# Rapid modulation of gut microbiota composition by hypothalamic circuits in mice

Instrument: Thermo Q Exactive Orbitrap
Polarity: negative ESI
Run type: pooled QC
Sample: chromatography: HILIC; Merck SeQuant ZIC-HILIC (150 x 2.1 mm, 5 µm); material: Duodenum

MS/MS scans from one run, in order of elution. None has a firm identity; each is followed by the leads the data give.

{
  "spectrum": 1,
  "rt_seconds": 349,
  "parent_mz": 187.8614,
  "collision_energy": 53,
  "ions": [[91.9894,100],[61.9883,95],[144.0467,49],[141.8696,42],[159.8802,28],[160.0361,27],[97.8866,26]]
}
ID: Likely inorganic or metal-containing ion. A better scan would help confirm this. (p = 0.74)

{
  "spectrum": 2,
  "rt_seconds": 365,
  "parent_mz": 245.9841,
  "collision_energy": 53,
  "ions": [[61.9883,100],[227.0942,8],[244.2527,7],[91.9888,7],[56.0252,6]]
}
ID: Ranked ion formulas (unconfirmed): C4H9NO7PS- (49% of fragment height).

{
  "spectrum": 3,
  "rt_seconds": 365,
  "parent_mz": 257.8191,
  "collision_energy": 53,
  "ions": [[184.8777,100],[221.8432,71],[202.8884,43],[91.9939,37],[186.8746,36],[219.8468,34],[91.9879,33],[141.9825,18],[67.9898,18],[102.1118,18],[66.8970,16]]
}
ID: Likely inorganic or metal-containing ion. (p = 0.80)

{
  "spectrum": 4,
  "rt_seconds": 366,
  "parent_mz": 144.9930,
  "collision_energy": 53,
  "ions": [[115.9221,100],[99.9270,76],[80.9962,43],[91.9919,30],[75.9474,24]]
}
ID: Likely inorganic or metal-containing ion. (p = 0.80) The spectrum may be mixed.

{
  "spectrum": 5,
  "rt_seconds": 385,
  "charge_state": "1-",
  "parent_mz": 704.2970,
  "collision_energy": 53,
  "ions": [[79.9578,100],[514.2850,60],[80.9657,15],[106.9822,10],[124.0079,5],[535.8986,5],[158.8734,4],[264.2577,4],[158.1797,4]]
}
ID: Ranked ion formulas (unconfirmed): C39H44F2N3O5S- (74% of fragment height).

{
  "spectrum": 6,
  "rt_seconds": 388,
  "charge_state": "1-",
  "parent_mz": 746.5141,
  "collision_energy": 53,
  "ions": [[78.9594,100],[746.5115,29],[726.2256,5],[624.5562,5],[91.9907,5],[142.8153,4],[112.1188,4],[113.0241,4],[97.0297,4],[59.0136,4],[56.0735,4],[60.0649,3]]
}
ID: Ranked ion formulas (unconfirmed): C43H73NO7P- (59% of fragment height). If right, neutral C43H74NO7P, [M-H]-.

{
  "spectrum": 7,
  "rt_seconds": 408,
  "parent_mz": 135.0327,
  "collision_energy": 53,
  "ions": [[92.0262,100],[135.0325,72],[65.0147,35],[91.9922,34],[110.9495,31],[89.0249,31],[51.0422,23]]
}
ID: Losses from the precursor: HNCO to 92.0262.

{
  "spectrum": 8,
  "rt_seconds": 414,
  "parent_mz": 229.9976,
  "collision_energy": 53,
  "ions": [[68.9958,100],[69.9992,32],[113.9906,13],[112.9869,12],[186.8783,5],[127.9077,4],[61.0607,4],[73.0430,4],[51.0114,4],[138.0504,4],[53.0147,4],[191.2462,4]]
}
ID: Ion formula probably C4H3F6O4-. What was isolated is the M+1 isotope of that ion. (p = 0.83)

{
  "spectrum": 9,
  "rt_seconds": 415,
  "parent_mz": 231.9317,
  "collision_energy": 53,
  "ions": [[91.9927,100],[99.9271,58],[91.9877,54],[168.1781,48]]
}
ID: Likely inorganic or metal-containing ion. A better scan would help confirm this. (p = 0.78)

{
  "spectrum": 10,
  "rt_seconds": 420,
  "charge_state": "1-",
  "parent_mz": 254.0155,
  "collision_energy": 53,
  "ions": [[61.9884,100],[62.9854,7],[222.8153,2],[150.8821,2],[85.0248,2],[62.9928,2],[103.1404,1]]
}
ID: Ranked ion formulas (unconfirmed): C7H12NO5S2- (53% of fragment height).

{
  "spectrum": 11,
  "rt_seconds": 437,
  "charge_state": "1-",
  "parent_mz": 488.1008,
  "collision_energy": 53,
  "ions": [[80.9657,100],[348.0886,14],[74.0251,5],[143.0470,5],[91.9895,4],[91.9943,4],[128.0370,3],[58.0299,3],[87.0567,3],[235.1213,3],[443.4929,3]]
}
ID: Unassigned.

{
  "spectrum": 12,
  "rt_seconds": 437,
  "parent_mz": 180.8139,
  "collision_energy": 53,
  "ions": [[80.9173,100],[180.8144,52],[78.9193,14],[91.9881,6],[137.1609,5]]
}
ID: Likely inorganic or metal-containing ion. (p = 0.65)

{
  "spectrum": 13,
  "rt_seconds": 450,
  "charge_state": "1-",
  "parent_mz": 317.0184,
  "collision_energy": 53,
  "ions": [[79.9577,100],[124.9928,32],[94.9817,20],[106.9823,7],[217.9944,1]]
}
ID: Likely inorganic or metal-containing ion. (p = 0.80)

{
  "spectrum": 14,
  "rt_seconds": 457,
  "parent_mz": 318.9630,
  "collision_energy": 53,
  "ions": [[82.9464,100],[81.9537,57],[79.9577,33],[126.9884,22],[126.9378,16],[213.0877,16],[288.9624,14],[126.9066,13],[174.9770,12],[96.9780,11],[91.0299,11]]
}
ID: Likely inorganic or metal-containing ion. (p = 0.80)

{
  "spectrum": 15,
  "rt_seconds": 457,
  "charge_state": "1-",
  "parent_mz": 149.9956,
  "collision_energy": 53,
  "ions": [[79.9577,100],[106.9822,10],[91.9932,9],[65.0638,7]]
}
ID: Likely inorganic or metal-containing ion. (p = 0.65)
